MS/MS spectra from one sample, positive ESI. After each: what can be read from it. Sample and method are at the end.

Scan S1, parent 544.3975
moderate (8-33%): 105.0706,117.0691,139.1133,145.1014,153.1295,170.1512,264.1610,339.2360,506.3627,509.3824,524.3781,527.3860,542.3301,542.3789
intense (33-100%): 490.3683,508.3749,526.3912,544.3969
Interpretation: Tentative composition C33H54NO5+. Retention 5.4 min.
Ranked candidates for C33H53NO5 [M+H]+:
CCCCCCCCCCN=CC12CCC(O)CC1(O)CCC1C2CCC2(C)C(C3=CC(=O)OC3)CCC12O, p=0.13
other, p=0.87
Fragment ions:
105.0706 C8H9+
117.0691 C9H9+
139.1133 C9H15O+
145.1014 C11H13+
264.1610 C15H22NO3+
490.3683 C33H48NO2+
508.3749 C33H50NO3+
526.3912 C33H52NO4+
544.3969 precursor

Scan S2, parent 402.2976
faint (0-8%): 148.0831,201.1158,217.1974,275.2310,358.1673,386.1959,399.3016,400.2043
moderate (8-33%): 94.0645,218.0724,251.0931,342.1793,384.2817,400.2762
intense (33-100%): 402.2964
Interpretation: Tentative composition C23H41NNaO3+. Another ion of the same compound would help confirm this. Retention 5.9 min.

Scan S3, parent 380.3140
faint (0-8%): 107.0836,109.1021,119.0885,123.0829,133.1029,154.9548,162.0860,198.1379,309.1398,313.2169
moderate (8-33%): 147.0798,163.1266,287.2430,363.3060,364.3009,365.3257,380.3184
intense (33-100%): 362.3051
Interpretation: Tentative composition C23H42NO3+. Retention 5.9 min.
Fragment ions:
107.0836 C8H11+
109.1021 C8H13+
133.1029 C10H13+
147.0798 C10H11O+
362.3051 C23H40NO2+
380.3184 precursor

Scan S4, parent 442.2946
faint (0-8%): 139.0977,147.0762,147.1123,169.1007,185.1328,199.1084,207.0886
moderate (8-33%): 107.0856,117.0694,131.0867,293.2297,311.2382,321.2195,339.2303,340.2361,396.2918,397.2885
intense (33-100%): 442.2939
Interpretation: Tentative composition C27H40NO4+. Retention 6.1 min.
Fragment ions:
107.0856 C8H11+
117.0694 C9H9+
131.0867 C10H11+
169.1007 C13H13+
185.1328 C14H17+
311.2382 C22H31O+
321.2195 C23H29O+
339.2303 C23H31O2+
396.2918 C26H38NO2+
442.2939 precursor

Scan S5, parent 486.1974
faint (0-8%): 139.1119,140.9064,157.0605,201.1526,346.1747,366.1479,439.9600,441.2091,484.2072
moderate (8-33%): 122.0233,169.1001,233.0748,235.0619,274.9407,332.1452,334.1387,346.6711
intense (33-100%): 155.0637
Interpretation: Tentatively CC(C)C(=NC(=O)C(C)CCC(=CCl)Cc1ccccc1)C(=O)N1CCCC1c1nccs1 (C26H32ClN3O2S, [M+H]+). Likely class: Carboxylic acids and derivatives. Retention 5.2 min.
Ranked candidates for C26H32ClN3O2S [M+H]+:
CC(C)C(=NC(=O)C(C)CCC(=CCl)Cc1ccccc1)C(=O)N1CCCC1c1nccs1, p=0.54
CC(=CCC(=CCl)Cc1ccccc1)C(=O)NC(C(=O)N1CCCC1c1nccs1)C(C)C, p=0.20
other, p=0.26
Fragment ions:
122.0233 C6H4NO2+
139.1119 C9H15O+
169.1001 C13H13+
235.0619 C12H12ClN2O+

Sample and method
Source: Cyanobacteria
Acquired on: maXis
Preparation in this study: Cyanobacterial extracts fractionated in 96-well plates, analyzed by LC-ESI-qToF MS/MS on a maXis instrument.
Method: LC-ESI-qToF MS/MS, maXis
Title: Cyanobacteria
Accession: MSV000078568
